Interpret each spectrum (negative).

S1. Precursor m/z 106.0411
53.319 2
65.014 19 C3HN2- (loss of C2H3N)
71.639 10
71.649 2
79.030 6 C4H3N2- (loss of HCN)
106.041 100 C5H4N3- precursor
Annotation: C5H4N3-; most likely C5H5N3 as [M-H]-. No structure assigned. RT = 32 s CE 37.

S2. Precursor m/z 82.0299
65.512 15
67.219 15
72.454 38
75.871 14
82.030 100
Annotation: Composition C4H4NO-; not identified further. Possibly formed in the source. RT = 45 s CE 37.

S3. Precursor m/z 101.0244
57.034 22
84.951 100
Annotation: C4H5O3-; most likely C4H6O3 as [M-H]-. No structure assigned. The spectrum may be mixed. RT = 10 s CE 37.

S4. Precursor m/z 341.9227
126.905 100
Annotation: Reads as inorganic or metal-containing ion. RT = 37 s CE 37.

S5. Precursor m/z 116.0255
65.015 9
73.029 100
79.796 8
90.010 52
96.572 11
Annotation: Best ion formula, uncertain: C6H2N3-. Much of the strong signal is not assigned to this ion. The spectrum may be mixed. RT = 34 s CE 37.

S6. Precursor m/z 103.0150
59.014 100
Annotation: C2H3N2O3-; most likely C2H4N2O3 as [M-H]-. No structure assigned. The spectrum may be mixed. RT = 18 s CE 37.

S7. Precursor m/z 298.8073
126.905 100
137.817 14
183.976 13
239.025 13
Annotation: Reads as inorganic or metal-containing ion. RT = 44 s CE 37.

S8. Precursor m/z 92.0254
65.014 100 C3HN2- (loss of HCN)
92.025 15 C4H2N3- precursor
Annotation: C4H2N3-; most likely C4H3N3 as [M-H]-. No structure assigned. RT = 2 s CE 37.
Ranked candidates for C4H3N3 [M-H]-: 2-(aminomethylidene)propanedinitrile, N#CC(C#N)=CN, p=29% | 2-aminobut-2-enedinitrile, N#CC=C(N)C#N, p=5% | 1H-pyrazole-4-carbonitrile, N#Cc1cn[nH]c1, p=4% | none of these, p=62%

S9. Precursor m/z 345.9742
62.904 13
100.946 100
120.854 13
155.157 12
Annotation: Reads as inorganic or metal-containing ion. RT = 23 s CE 37.

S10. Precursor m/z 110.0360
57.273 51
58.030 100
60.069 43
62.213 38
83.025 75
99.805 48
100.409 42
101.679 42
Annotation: C4H4N3O-; most likely C4H5N3O as [M-H]-. No structure assigned. Much of the strong signal is not assigned to this ion. RT = 9 s CE 37.

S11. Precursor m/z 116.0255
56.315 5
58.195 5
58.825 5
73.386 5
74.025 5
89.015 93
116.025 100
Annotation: C6H2N3-; most likely C6H3N3 as [M-H]-. No structure assigned. The spectrum may be mixed. RT = 36 s CE 37.
Ranked candidates for C6H3N3 [M-H]-: prop-1-ene-1,1,3-tricarbonitrile, N#CCC=C(C#N)C#N, p=10% | 1H-pyrrole-3,4-dicarbonitrile, N#Cc1c[nH]cc1C#N, p=4% | 1H-pyrrole-2,3-dicarbonitrile, N#Cc1cc[nH]c1C#N, p=3% | none of these, p=83%

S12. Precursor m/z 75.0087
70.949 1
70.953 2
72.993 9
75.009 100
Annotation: Composition C2H3O3-; not identified further. Possibly formed in the source. RT = 3 s CE 37.

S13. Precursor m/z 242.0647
102.056 100 C4H8NO2- (loss of C4H5NaO4)
130.087 11 C6H12NO2- (loss of C2HNaO4)
153.143 5
170.044 30 C5H9NNaO4- (loss of C3H4O2)
174.077 29 C7H12NO4- (loss of CHNaO2)
Annotation: C8H13NNaO6-; most likely C7H13NO4 as [M-H+HCOONa]-. No structure assigned. Another ion of the same compound would help confirm this. RT = 41 s CE 37.

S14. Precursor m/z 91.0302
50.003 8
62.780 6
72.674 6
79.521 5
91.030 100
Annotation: Composition C5H3N2-; not identified further. Another ion of the same compound would help confirm this. The spectrum may be mixed. RT = 17 s CE 37.

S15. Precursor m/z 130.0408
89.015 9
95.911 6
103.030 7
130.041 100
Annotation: C7H4N3-; most likely C7H5N3 as [M-H]-. No structure assigned. The spectrum may be mixed. RT = 47 s CE 37.
Ranked candidates for C7H5N3 [M-H]-: 3-(5-methyl-1H-imidazol-4-yl)prop-2-ynenitrile, Cc1[nH]cnc1C#CC#N, p=24% | but-2-ene-1,1,4-tricarbonitrile, N#CCC=CC(C#N)C#N, p=4% | none of these, p=72%

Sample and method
Sample origin: Mus musculus
Instrument: Thermo Q Exactive Plus Orbitrap
Material: primary hepatocytes
Genotype: GLS2 knockout
Treatment: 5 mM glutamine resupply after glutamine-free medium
Time: 60 min after glutamine
Sample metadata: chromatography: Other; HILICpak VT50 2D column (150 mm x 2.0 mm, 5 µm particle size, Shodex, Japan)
Data set: GLS2KO vs WT mouse hepatocytes
Repository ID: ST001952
